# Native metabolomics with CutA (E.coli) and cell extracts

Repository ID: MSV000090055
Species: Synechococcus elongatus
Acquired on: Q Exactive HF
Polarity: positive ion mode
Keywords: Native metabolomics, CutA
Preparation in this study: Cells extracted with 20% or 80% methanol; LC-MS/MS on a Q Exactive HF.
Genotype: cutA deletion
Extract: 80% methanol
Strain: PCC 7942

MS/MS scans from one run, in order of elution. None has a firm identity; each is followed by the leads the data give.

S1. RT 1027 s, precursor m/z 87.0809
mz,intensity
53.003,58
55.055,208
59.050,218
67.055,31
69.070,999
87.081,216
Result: Ion C5H11O+, likely [M+H]+ of C5H10O; structure open. (p = 0.89).
Candidates for C5H10O [M+H]+, with the chance of each: 20% Pentanal, CCCCC=O; 6% Cyclopentanol, OC1CCCC1; 5% 1-Penten-3-ol, C=CC(O)CC; 5% Tetrahydropyran, C1CCOCC1; 64% not listed
Peak assignments: m/z 87.081 precursor; m/z 69.070 C5H9+; m/z 59.050 C3H7O+; m/z 55.055 C4H7+

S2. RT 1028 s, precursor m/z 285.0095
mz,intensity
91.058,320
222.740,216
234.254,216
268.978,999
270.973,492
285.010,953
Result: Reads as inorganic or metal-containing ion. (p = 0.80)

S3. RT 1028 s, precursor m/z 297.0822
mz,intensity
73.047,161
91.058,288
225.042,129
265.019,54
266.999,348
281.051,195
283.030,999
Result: Reads as iron adduct ion (FeC10H25O4S+). (p = 0.68)

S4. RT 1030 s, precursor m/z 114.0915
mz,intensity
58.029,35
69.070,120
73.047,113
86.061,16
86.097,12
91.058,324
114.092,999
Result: Ion C6H12NO+, likely [M+H]+ of C6H11NO; structure open.

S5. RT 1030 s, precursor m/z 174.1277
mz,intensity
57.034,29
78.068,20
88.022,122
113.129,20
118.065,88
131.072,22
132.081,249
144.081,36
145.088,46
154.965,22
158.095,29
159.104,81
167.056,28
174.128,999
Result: [M+H]+ of C12H15N, probably 2,2,4-Trimethyl-1,2-dihydroquinoline, CC1=CC(C)(C)Nc2ccccc21. (p = 0.82).
Candidates for C12H15N [M+H]+, with the chance of each: 82% 2,2,4-Trimethyl-1,2-dihydroquinoline, CC1=CC(C)(C)Nc2ccccc21; 18% not listed
Peak assignments: m/z 174.128 precursor; m/z 159.104 C11H13N+•; m/z 145.088 C10H11N+•; m/z 144.081 C10H10N+; m/z 132.081 C9H10N+; m/z 118.065 C8H8N+

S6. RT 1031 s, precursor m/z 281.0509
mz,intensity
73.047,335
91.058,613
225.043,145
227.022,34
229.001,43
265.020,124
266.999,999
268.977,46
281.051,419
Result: Reads as siloxane background ion. (p = 0.95)

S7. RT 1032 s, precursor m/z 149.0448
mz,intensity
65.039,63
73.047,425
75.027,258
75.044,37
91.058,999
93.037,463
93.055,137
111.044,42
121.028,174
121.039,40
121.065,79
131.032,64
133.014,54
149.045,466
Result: Small ions: 93.055 C3H9O3+. No formula scored well. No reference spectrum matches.

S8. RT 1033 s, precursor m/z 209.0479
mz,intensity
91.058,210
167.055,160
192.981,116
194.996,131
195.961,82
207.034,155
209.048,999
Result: Reads as siloxane background ion. (p = 0.95)
